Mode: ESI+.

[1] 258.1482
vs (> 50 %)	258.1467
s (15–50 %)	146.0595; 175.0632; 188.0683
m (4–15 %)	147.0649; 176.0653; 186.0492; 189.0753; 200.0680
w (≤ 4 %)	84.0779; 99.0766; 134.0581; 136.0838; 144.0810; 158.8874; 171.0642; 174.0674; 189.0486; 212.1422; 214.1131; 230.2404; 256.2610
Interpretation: Probably not a sample metabolite as such: calcium adduct ion, CaC13H25NNa+. tR 500 s.

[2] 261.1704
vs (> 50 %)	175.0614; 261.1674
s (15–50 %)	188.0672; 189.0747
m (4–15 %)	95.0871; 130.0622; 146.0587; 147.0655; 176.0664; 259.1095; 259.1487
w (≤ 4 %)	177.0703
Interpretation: Formula candidates: C14H21N4O+ (score 0.65, explains 70%). The first would be C14H20N4O as [M+H]+. Under C14H21N4O+: assigned ions: 189.0747 C9H9N4O+, 175.0614 C8H7N4O+, 147.0655 C7H7N4+, 146.0587 C9H8NO+. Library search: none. tR 509 s.

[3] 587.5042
vs (> 50 %)	305.2476 [C20H33O2+]
s (15–50 %)	117.0909 [C6H13O2+]; 175.1317 [C9H19O3+]; 233.1720 [C12H25O4+]; 306.2503
m (4–15 %)	107.0854 [C8H11+]; 121.1020; 135.1129; 146.1137; 187.1600; 188.0151; 204.1553; 211.0274; 221.1633; 264.2542; 265.2596; 305.2137; 311.3033; 384.8438; 440.0239; 584.5430; 585.3878
Interpretation: Ion formula probably C36H68NaO4+. Another ion of the same compound would help confirm this. tR 548 s.

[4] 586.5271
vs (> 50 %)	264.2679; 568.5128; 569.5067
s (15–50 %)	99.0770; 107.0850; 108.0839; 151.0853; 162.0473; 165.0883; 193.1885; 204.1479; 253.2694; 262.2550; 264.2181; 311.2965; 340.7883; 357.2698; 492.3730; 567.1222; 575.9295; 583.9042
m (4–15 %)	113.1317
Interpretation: Mass differences fit H2O to 568.5128. Low-mass fragments fit 113.1317 C8H17+, 107.0850 C8H11+. No confident formula. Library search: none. tR 558 s.

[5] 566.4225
vs (> 50 %)	165.0901 [C10H13O2+]
s (15–50 %)	310.3098 [C20H40NO+]
m (4–15 %)	166.0934; 205.1214 [C13H17O2+]; 282.2783 [C18H36NO+]; 283.2767; 311.3188; 429.3773
w (≤ 4 %)	99.0806; 149.1010; 252.2688; 264.2678; 281.2881; 299.3081; 300.3023; 327.3453; 370.2330; 438.3454; 452.3606; 453.3744; 550.5323; 563.3649
Interpretation: Ion formula probably C36H56NO4+. This scan alone may not settle the call. tR 568 s.

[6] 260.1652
vs (> 50 %)	260.1632 [precursor]
s (15–50 %)	175.0623
m (4–15 %)	90.9778; 147.0642; 188.0690 [C11H10NO2+ (loss of C5H12)]
w (≤ 4 %)	142.0639 [C10H8N+ (loss of C6H14O2)]; 146.0649; 161.0798; 161.1084; 176.0606; 189.0735; 203.1113; 230.1430
Interpretation: Tentatively 2-heptyl-3-hydroxy-4(1H)-Quinolone, CCCCCCCc1nc2ccccc2c(O)c1O (C16H21NO2, [M+H]+). This scan alone may not settle the call. tR 596 s.
Candidates for C16H21NO2 [M+H]+, with the chance of each: 69% 2-heptyl-3-hydroxy-4(1H)-Quinolone, CCCCCCCc1nc2ccccc2c(O)c1O; 31% none of these

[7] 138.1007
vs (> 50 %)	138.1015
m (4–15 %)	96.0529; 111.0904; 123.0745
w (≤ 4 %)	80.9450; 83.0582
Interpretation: Ion formula probably C7H12N3+. This scan alone may not settle the call. tR 602 s.

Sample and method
Organism: Homo sapiens
Instrument: maXis
Preparation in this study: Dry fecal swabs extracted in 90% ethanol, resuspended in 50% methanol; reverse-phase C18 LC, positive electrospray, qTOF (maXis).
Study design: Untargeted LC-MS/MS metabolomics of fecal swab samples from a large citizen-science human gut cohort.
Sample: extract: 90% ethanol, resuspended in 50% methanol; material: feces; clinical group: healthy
Project: AmericanGut3K dataset
Keywords: Fecal
MassIVE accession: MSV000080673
